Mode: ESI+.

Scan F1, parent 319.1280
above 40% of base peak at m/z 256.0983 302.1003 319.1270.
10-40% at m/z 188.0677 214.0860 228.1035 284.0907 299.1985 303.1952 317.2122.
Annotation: Best ion formula, uncertain: C16H19N2O5+. It comes off at 3.1 min.

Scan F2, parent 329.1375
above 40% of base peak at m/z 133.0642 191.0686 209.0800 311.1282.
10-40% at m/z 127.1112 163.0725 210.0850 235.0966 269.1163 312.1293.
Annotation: C19H21O5+; most likely C19H20O5 as [M+H]+. No structure assigned. It comes off at 3.1 min.
Peak formulas, by exact mass: 269.1163: C17H17O3+ (loss of C2H4O2) | 235.0966: C13H15O4+ (loss of C6H6O) | 209.0800: C11H13O4+ | 191.0686: C11H11O3+ | 133.0642: C9H9O+ | 127.1112: C8H15O+

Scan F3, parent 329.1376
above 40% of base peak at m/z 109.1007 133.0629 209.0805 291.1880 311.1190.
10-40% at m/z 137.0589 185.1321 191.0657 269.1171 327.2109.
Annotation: Best ion formula, uncertain: C19H21O5+. Some main peaks are unassigned, so the spectrum may be mixed. It comes off at 3.2 min.

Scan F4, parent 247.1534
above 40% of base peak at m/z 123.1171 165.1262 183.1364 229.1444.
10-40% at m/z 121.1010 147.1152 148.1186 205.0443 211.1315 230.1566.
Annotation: C12H23O5+; most likely C12H22O5 as [M+H]+. No structure assigned. It comes off at 3.2 min.
Ranked candidates for C12H22O5 [M+H]+: 3-hydroxydodecanedioic acid, O=C(O)CCCCCCCCC(O)CC(=O)O: 0.24 | 2-hydroxydodecanedioic acid, O=C(O)CCCCCCCCCC(O)C(=O)O: 0.10 | other: 0.66
Peak formulas, by exact mass: 211.1315: C12H19O3+ (loss of 2 H2O) | 183.1364: C11H19O2+ (loss of CH2O2 + H2O) | 165.1262: C11H17O+ (loss of CH6O4) | 123.1171: C9H15+ | 121.1010: C9H13+

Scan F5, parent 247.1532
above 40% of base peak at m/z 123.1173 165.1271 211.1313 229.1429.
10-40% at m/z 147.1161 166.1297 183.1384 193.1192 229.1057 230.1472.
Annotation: C12H23O5+; most likely C12H22O5 as [M+H]+. No structure assigned. A better scan would help confirm this. It comes off at 3.2 min.
Ranked candidates for C12H22O5 [M+H]+: 3-hydroxydodecanedioic acid, O=C(O)CCCCCCCCC(O)CC(=O)O: 0.22 | 2-hydroxydodecanedioic acid, O=C(O)CCCCCCCCCC(O)C(=O)O: 0.09 | other: 0.69
Peak formulas, by exact mass: 229.1429: C12H21O4+ (loss of H2O) | 211.1313: C12H19O3+ (loss of 2 H2O) | 165.1271: C11H17O+ (loss of CH6O4) | 147.1161: C11H15+ | 123.1173: C9H15+

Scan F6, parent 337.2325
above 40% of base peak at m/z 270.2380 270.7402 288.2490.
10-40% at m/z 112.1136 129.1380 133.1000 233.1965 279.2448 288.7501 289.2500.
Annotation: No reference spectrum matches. No confident formula. By mass alone: 133.1000 C10H13+, 129.1380 C7H17N2+. It comes off at 3.2 min.

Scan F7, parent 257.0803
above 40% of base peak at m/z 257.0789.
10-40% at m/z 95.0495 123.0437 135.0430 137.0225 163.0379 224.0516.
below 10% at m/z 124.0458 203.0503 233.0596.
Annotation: [M+H]+ of C15H12O4, probably Dihydrodaidzein, O=C1c2ccc(O)cc2OCC1c1ccc(O)cc1. It comes off at 3.2 min.
Ranked candidates for C15H12O4 [M+H]+: Dihydrodaidzein, O=C1c2ccc(O)cc2OCC1c1ccc(O)cc1: 0.81 | 4,6-dihydroxy-2-(4-hydroxyphenyl)-2,3-dihydroinden-1-one, O=C1c2cc(O)cc(O)c2CC1c1ccc(O)cc1: 0.03 | other: 0.16
Peak formulas, by exact mass: 257.0789: C15H13O4+ precursor | 163.0379: C9H7O3+ (loss of C6H6O) | 137.0225: C7H5O3+ | 135.0430: C8H7O2+ | 123.0437: C7H7O2+ | 95.0495: C6H7O+

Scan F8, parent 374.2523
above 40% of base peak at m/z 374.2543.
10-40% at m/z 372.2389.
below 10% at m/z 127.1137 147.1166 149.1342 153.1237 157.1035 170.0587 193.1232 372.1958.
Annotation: Best ion formula, uncertain: C19H36NO6+. The call may need more than this one scan. It comes off at 3.3 min.

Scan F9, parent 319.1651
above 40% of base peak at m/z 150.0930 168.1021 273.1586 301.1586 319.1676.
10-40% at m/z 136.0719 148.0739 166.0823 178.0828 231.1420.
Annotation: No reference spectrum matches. No confident formula. Mass differences fit CH2O2 to 273.1586. By mass alone: 168.1021 C9H14NO2+. It comes off at 3.3 min.

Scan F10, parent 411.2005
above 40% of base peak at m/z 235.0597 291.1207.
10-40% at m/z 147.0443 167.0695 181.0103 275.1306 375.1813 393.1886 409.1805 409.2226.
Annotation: Best ion formula, uncertain: C21H31O8+. It comes off at 3.3 min.
Peak formulas, by exact mass: 393.1886: C21H29O7+ (loss of H2O) | 291.1207: C16H19O5+ | 235.0597: C12H11O5+ | 167.0695: C9H11O3+ | 147.0443: C9H7O2+

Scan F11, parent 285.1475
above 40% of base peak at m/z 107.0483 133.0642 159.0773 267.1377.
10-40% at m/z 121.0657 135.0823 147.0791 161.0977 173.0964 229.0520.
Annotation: The ion is C18H21O3+. It comes off at 3.4 min.
Ranked candidates: Enterodiol, OCC(Cc1cccc(O)c1)C(CO)Cc1cccc(O)c1 as [M+H-H2O]+: 0.30 | Oc1cccc(CC2COCC2Cc2cccc(O)c2)c1 as [M+H]+: 0.07 | other: 0.63
Peak formulas, by exact mass: 267.1377: C18H19O2+ (loss of H2O) | 147.0791: C10H11O+ | 133.0642: C9H9O+ | 107.0483: C7H7O+

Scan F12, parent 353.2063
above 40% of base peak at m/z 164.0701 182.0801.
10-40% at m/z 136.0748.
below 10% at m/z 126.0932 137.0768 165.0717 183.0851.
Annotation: Best ion formula, uncertain: C18H29N2O5+. A better scan would help confirm this. It comes off at 3.4 min.
Peak formulas, by exact mass: 182.0801: C9H12NO3+ | 164.0701: C9H10NO2+ | 136.0748: C8H10NO+

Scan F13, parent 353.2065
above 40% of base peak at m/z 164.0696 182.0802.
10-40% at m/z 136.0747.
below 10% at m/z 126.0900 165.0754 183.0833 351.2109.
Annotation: Best ion formula, uncertain: C18H29N2O5+. It comes off at 3.4 min.
Peak formulas, by exact mass: 182.0802: C9H12NO3+ | 164.0696: C9H10NO2+ | 136.0747: C8H10NO+

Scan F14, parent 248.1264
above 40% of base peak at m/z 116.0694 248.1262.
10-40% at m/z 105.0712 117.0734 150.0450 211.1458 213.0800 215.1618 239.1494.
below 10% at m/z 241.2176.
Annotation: The ion is C14H18NO3+. A better scan would help confirm this. It comes off at 3.4 min.

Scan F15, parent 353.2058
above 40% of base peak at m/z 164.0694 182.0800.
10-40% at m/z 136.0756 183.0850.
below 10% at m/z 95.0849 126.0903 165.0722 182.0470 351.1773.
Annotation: Best ion formula, uncertain: C18H29N2O5+. It comes off at 3.4 min.
Peak formulas, by exact mass: 182.0800: C9H12NO3+ | 164.0694: C9H10NO2+ | 136.0756: C8H10NO+ | 126.0903: C7H12NO+

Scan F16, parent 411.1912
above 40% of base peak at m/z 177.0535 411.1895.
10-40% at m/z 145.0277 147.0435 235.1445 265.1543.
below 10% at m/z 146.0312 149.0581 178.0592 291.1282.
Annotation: [M+H]+ of C23H26N2O5, probably COc1cc(C=CC(=O)NCCCCNC(=O)C=Cc2ccc(O)cc2)ccc1O. It comes off at 3.5 min.
Ranked candidates for C23H26N2O5 [M+H]+: COc1cc(C=CC(=O)NCCCCNC(=O)C=Cc2ccc(O)cc2)ccc1O: 0.71 | Coumaroyl feruloylputrescine, COc1cc(C=CC(=O)N(CCCCN)C(=O)C=Cc2ccc(O)cc2)ccc1O: 0.04 | other: 0.25
Peak formulas, by exact mass: 411.1895: C23H27N2O5+ precursor | 265.1543: C14H21N2O3+ | 177.0535: C10H9O3+ feruloyl acylium | 147.0435: C9H7O2+ coumaroyl acylium | 145.0277: C9H5O2+

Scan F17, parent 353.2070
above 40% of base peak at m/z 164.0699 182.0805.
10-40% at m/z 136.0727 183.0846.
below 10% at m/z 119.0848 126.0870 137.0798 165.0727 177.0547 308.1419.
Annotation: Best ion formula, uncertain: C18H29N2O5+. It comes off at 3.5 min.
Peak formulas, by exact mass: 182.0805: C9H12NO3+ | 177.0547: C10H9O3+ | 164.0699: C9H10NO2+ | 137.0798: C5H13O4+ | 119.0848: C9H11+

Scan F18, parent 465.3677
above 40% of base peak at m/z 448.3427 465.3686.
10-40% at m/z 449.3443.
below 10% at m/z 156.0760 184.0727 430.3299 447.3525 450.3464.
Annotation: C27H49N2O4+; most likely C27H48N2O4 as [M+H]+. No structure assigned. Likely class: Steroids and steroid derivatives. It comes off at 3.5 min.
Ranked candidates for C27H48N2O4 [M+H]+: CC(CCC(=O)NCCCN)C1CCC2C3C(O)C(O)C4CC(O)CCC4(C)C3CCC12C (in silico): 0.15 | CC(CCC(=O)NCCCN)C1C(O)CC2C3C(O)CC4CC(O)CCC4(C)C3CCC21C (in silico): 0.04 | other: 0.81
Peak formulas, by exact mass: 465.3686: C27H49N2O4+ precursor | 448.3427: C27H46NO4+ (loss of NH3) | 430.3299: C27H44NO3+ (loss of H2O + NH3)

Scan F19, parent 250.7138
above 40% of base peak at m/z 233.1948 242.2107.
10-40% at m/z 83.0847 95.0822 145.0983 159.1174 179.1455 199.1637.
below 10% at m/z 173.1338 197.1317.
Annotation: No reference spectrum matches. No confident formula. It comes off at 3.5 min.

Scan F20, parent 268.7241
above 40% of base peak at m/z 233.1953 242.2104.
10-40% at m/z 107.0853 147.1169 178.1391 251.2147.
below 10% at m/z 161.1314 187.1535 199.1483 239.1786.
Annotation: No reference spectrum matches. No confident formula. It comes off at 3.5 min.

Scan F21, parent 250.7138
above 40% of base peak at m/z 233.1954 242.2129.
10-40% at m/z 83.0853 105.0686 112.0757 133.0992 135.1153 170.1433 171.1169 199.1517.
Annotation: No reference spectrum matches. No confident formula. It comes off at 3.5 min.

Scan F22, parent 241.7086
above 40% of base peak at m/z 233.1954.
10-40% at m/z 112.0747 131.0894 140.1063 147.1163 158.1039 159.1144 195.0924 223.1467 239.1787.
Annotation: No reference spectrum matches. No confident formula. It comes off at 3.6 min.

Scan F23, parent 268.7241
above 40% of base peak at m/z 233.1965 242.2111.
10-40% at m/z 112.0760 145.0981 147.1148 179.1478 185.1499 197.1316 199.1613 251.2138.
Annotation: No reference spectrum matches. No confident formula. It comes off at 3.6 min.

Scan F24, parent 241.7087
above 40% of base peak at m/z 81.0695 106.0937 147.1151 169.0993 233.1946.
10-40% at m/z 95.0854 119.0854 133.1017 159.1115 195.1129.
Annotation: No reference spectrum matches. No confident formula. It comes off at 3.6 min.

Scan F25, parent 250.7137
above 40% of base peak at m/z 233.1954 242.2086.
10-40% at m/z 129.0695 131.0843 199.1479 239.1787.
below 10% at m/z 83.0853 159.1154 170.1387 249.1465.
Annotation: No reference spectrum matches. No confident formula. It comes off at 3.6 min.

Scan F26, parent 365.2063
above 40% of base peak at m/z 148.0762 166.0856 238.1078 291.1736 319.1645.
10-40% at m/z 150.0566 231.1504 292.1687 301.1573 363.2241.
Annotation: Best ion formula, uncertain: C19H29N2O5+. A better scan would help confirm this. It comes off at 3.6 min.

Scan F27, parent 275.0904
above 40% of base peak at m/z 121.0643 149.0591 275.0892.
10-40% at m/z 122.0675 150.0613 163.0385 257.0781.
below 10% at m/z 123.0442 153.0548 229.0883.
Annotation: [M+H]+ of C15H14O5; a weak lead is 5'-Hydroxy-O-desmethylangolensin, CC(C(=O)c1cc(O)c(O)cc1O)c1ccc(O)cc1 or something close to it. It comes off at 3.7 min.
Ranked candidates for C15H14O5 [M+H]+: 6'-Hydroxy-O-desmethylangolensin, CC(C(=O)c1c(O)cc(O)cc1O)c1ccc(O)cc1: 0.27 | 3'-Hydroxy-O-desmethylangolensin, CC(C(=O)c1ccc(O)c(O)c1O)c1ccc(O)cc1: 0.17 | 5'-Hydroxy-O-desmethylangolensin, CC(C(=O)c1cc(O)c(O)cc1O)c1ccc(O)cc1: 0.14 | 2,5-dihydroxy-4-[1-(4-hydroxyphenyl)ethyl]benzoic acid, CC(c1ccc(O)cc1)c1cc(O)c(C(=O)O)cc1O: 0.04 | other: 0.38
Peak formulas, by exact mass: 275.0892: C15H15O5+ precursor | 163.0385: C9H7O3+ | 153.0548: C8H9O3+ | 149.0591: C9H9O2+ | 123.0442: C7H7O2+ | 121.0643: C8H9O+

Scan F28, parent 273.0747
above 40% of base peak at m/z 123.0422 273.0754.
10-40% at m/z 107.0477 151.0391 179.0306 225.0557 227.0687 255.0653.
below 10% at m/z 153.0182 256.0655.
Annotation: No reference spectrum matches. No confident formula. Mass differences fit CH2O2 to 227.0687. It comes off at 3.7 min.

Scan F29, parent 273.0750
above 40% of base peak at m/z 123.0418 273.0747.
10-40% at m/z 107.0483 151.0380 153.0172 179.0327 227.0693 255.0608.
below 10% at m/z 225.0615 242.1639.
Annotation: The ion is C15H13O5+. It comes off at 3.7 min.

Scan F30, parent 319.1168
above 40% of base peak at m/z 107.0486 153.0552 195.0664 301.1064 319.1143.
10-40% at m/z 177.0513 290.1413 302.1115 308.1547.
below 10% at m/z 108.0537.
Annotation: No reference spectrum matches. No confident formula. Mass differences fit H2O to 301.1064. It comes off at 3.8 min.

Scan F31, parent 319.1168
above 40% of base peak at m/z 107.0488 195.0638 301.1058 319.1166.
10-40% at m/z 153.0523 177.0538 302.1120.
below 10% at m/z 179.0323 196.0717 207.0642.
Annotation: C17H19O6+; most likely C17H18O6 as [M+H]+. No structure assigned. It comes off at 3.8 min.
Peak formulas, by exact mass: 319.1166: C17H19O6+ precursor | 301.1058: C17H17O5+ (loss of H2O) | 207.0642: C11H11O4+ | 195.0638: C10H11O4+ | 179.0323: C9H7O4+ | 177.0538: C10H9O3+ | 107.0488: C7H7O+

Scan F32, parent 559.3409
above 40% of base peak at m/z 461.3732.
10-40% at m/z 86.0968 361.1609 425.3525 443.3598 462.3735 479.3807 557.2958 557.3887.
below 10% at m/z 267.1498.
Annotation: C28H51N2O7S+; most likely C28H50N2O7S as [M+H]+. No structure assigned. A better scan would help confirm this. It comes off at 3.9 min.
Ranked candidates for C28H50N2O7S [M+H]+: CC(CCC(=O)NCCCCN)C1CCC2C3C(O)CC4CC(OS(=O)(=O)O)CCC4(C)C3CC(O)C12C (in silico): 0.14 | CC(CCC(=O)NCCCCN)C1CCC2C3C(O)CC4CC(O)CCC4(C)C3CC(OS(=O)(=O)O)C12C (in silico): 0.03 | other: 0.83
Peak formulas, by exact mass: 479.3807: C28H51N2O4+ (loss of SO3) | 461.3732: C28H49N2O3+ (loss of H2O4S) | 425.3525: C25H49N2OS+ | 86.0968: C5H12N+

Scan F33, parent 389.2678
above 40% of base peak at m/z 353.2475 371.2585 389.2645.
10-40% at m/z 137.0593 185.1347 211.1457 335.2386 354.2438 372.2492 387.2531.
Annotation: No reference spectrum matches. Candidate ion formulas, none certain: C24H37O4+, score 0.95. Assuming C24H37O4+: peaks explained: 371.2585 C24H35O3+, 353.2475 C24H33O2+, 137.0593 C8H9O2+. Mass differences fit 2 H2O to 353.2475. It comes off at 3.9 min.

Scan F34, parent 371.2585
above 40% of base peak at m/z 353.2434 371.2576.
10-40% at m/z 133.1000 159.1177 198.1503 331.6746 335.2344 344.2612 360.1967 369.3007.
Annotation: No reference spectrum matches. No confident formula. By mass alone: 133.1000 C10H13+. It comes off at 3.9 min.

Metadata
Source: Mus musculus
Acquired on: maXis
Sample: material: feces; treatment: saline, Streptococcus
Data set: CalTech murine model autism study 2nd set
